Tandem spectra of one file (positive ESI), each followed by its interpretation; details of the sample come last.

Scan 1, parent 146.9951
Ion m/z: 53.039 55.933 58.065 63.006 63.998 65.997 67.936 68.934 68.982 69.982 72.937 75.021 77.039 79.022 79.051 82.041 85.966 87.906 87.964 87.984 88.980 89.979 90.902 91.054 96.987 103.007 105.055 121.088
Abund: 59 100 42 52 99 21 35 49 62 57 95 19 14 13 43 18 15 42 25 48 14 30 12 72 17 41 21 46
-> Reads as inorganic or metal-containing ion. This scan alone may not settle the call. (p = 0.75). Retention time: 32 s.

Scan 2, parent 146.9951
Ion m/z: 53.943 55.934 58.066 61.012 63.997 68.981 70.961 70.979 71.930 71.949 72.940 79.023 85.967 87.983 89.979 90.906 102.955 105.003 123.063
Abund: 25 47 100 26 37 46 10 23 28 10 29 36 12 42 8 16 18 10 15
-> Reads as inorganic or metal-containing ion. This scan alone may not settle the call. (p = 0.77). Retention time: 32 s.

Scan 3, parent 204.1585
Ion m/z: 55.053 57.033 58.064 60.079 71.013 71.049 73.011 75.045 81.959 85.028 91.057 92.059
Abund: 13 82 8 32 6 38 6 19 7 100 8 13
label: - [C3H5O+] [C3H8N+] [C3H10N+] [C3H3O2+] [C4H7O+] - [C3H7O2+] - [C4H5O2+] - -
-> The ion is C10H22NO3+. This scan alone may not settle the call. (p = 0.95). Retention time: 33 s.

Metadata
Source given for the study: Marine sponges, algae and tunicates
Study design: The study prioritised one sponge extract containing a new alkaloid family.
Method: UPLC-QTOF MS/MS, Agilent 6545
Material: marine sponge n-BuOH extract
Extract: n-BuOH partition of EtOH extract
Data set: Marine Specimens Lab
